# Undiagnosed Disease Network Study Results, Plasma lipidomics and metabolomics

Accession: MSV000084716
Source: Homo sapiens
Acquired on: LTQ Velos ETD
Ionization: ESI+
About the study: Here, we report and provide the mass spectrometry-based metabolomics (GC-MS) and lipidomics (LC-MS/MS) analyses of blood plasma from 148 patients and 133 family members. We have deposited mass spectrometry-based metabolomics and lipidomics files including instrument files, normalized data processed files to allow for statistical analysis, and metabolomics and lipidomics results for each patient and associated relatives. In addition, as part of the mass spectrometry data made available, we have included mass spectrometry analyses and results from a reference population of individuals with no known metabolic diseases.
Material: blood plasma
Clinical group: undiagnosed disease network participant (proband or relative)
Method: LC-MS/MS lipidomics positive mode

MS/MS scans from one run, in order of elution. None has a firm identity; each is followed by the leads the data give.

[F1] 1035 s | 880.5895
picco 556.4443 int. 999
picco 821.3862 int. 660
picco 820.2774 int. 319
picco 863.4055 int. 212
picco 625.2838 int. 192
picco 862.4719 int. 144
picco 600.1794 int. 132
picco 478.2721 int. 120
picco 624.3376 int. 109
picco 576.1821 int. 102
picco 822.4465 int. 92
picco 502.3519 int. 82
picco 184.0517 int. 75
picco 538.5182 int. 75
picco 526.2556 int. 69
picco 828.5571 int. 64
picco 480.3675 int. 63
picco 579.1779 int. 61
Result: Tentative composition C45H87NO13P+. This scan alone may not settle the call.

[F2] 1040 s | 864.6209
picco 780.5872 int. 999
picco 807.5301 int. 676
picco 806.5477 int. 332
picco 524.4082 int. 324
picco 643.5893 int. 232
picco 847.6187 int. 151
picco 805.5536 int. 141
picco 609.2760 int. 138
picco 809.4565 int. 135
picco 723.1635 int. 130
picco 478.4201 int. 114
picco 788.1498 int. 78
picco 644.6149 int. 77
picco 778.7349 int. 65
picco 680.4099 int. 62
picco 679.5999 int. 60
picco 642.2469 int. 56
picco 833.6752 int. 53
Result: Tentative composition C46H90NO11S+. This scan alone may not settle the call.

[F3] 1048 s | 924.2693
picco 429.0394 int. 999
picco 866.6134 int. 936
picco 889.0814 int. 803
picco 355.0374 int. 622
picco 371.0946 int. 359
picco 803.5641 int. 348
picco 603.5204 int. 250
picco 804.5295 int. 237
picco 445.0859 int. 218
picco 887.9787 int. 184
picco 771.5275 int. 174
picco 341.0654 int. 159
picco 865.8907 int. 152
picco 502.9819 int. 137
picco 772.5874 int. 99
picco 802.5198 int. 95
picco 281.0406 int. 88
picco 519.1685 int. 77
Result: Reads as siloxane background ion. This scan alone may not settle the call.

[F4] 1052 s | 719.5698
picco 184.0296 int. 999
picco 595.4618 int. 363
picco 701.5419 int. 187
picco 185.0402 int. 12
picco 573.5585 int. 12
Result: Tentative composition C39H80N2O7P+. This scan alone may not settle the call.

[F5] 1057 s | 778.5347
picco 595.4697 int. 999
picco 146.9818 int. 583 (C2H5NaO4P+)
picco 719.4617 int. 505 (C39H69NaO8P+ loss of C3H9N)
picco 573.4877 int. 323 (C37H65O4+)
picco 778.5361 int. 270 (C42H78NNaO8P+ (precursor))
picco 463.2221 int. 33
picco 184.0732 int. 30
picco 441.2379 int. 14
picco 500.3140 int. 13
picco 522.2947 int. 10
Result: Tentative composition C42H78NNaO8P+.

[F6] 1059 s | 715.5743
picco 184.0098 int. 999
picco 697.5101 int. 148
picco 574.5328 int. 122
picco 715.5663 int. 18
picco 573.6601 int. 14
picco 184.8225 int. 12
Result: Tentative composition C40H80N2O6P+. This scan alone may not settle the call.

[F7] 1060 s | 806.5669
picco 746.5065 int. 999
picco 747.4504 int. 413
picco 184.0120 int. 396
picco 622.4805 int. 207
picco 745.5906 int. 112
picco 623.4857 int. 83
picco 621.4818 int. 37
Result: Tentative composition C46H81NO8P+. This scan alone may not settle the call.

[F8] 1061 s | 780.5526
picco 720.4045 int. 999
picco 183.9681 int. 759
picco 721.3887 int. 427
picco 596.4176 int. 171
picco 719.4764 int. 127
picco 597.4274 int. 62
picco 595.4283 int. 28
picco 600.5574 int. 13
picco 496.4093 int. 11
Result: Tentative composition C44H79NO8P+. This scan alone may not settle the call. Much of the strong signal is not assigned to this ion.

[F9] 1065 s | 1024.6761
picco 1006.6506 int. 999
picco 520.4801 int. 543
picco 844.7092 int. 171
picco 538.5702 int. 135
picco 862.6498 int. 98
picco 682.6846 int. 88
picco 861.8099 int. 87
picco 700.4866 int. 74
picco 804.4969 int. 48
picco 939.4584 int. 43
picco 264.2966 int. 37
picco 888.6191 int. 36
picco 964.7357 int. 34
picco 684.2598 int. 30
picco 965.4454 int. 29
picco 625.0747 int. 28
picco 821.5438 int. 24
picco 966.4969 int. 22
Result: Tentative composition C52H98NO18+. This scan alone may not settle the call.

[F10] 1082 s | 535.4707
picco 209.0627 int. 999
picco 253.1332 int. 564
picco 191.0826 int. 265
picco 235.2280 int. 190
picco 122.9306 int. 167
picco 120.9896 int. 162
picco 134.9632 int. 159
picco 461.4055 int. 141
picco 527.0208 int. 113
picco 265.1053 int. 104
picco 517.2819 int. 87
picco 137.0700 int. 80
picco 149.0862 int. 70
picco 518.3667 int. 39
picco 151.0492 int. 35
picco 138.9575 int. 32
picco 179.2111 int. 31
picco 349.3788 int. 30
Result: Composition C34H63O4+; not identified further. This scan alone may not settle the call. Much of the strong signal is not assigned to this ion.

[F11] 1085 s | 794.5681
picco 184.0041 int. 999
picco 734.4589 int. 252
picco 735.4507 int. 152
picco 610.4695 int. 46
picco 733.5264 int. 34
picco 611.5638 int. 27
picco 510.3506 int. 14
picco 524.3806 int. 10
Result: Tentative composition C45H81NO8P+. This scan alone may not settle the call.

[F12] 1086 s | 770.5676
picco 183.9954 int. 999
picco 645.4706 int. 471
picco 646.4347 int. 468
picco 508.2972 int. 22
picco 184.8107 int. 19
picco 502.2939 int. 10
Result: A weak lead: PE 38:3, C43H80NO8P, [M+H]+.

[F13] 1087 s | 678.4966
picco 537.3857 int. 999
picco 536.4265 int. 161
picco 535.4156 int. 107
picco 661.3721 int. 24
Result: Tentative composition C36H71NO8P+. The selected precursor is its M+2 isotope peak.

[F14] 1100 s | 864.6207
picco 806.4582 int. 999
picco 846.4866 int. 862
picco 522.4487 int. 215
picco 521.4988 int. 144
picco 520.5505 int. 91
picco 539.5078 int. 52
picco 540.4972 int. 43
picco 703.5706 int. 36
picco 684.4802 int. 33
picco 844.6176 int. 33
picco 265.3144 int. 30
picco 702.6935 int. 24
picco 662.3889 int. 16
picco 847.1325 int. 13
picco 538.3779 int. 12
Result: Tentative composition C46H88NO13+. The selected precursor is its M+2 isotope peak.

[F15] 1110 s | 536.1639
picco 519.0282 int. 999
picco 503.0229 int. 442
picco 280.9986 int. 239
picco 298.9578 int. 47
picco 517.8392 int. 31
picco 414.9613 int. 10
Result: Reads as siloxane background ion. This scan alone may not settle the call.

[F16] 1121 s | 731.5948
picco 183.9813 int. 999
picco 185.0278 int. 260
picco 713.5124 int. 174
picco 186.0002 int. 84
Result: Tentative composition C41H82N2O6P+. The selected precursor is its M+2 isotope peak.

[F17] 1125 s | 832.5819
picco 184.0292 int. 999 (C8H9O3P+•)
picco 773.4633 int. 213
picco 772.4639 int. 184
picco 649.5904 int. 32
picco 648.6125 int. 30
picco 550.2612 int. 26
picco 771.5660 int. 22
picco 522.2916 int. 18
picco 504.3354 int. 13
Result: Tentative composition C48H83NO8P+.

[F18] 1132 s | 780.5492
picco 597.4852 int. 999
picco 146.9818 int. 632 (C2H5NaO4P+)
picco 721.4775 int. 579 (C39H71NaO8P+ loss of C3H9N)
picco 575.5037 int. 359 (C37H67O4+)
picco 780.5511 int. 339 (C42H80NNaO8P+ (precursor))
picco 465.2374 int. 37
picco 184.0731 int. 19
picco 441.2375 int. 13
picco 524.3132 int. 13
Result: Ion C42H80NNaO8P+, likely [M+Na]+ of C42H80NO8P; structure open.

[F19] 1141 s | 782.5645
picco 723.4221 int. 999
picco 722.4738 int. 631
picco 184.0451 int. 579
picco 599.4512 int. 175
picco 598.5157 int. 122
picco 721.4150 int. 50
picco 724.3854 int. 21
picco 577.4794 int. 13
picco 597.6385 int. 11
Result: Tentative composition C42H82NNaO8P+. Much of the strong signal is not assigned to this ion.

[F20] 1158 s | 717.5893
picco 183.9922 int. 999 (C7H5O4P+•)
picco 699.4749 int. 140
picco 576.4312 int. 112
picco 575.4818 int. 10
Result: A weak lead: SM 35:1;O2, C40H81N2O6P, [M+H]+. This scan alone may not settle the call.

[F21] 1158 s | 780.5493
picco 597.4854 int. 999
picco 146.9818 int. 610 (C2H5NaO4P+)
picco 721.4780 int. 589 (C39H71NaO8P+ loss of C3H9N)
picco 575.5039 int. 341 (C37H67O4+)
picco 780.5516 int. 328 (C42H80NNaO8P+ (precursor))
picco 184.0733 int. 186
picco 465.2371 int. 36
picco 441.2374 int. 15
picco 524.3120 int. 12
picco 478.3300 int. 11
Result: Ion C42H80NNaO8P+, likely [M+Na]+ of C42H80NO8P; structure open.

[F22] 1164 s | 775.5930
picco 146.9818 int. 999
picco 592.5292 int. 875 (C37H70NO4+)
picco 570.5478 int. 548
picco 716.5219 int. 347 (C39H75NO8P+ loss of C3H9N)
picco 775.5958 int. 153 (C42H84N2O8P+ (precursor))
picco 474.2971 int. 57 (C24H45NO6P+)
picco 184.0732 int. 54 (C5H15NO4P+)
picco 272.2968 int. 27
picco 591.5231 int. 23
picco 225.2214 int. 20
picco 427.2226 int. 15
picco 511.3901 int. 15
picco 569.5391 int. 14
picco 464.3139 int. 13
picco 533.3726 int. 11
Result: Tentative composition C42H84N2O8P+. This scan alone may not settle the call.

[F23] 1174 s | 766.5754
picco 184.0139 int. 999
picco 625.4688 int. 382
picco 526.2931 int. 110 (C27H45NO7P+)
picco 480.3095 int. 31
picco 184.8770 int. 13
Result: Tentative composition C44H81NO7P+. This scan alone may not settle the call.

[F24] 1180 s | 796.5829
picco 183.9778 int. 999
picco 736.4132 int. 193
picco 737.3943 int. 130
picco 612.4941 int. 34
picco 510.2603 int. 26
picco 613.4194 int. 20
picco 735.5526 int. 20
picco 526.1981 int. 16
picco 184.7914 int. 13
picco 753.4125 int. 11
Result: Composition C45H83NO8P+; not identified further.

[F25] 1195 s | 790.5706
picco 731.4991 int. 999 (C41H73NaO7P+ loss of C3H9N)
picco 607.5060 int. 327
picco 790.5717 int. 208 (C44H82NNaO7P+ (precursor))
picco 585.5245 int. 146 (C39H69O3+)
picco 146.9818 int. 121 (C2H5NaO4P+)
picco 732.5026 int. 21
picco 184.0732 int. 20
Result: Ion C44H82NNaO7P+, likely [M+Na]+ of C44H82NO7P; structure open.
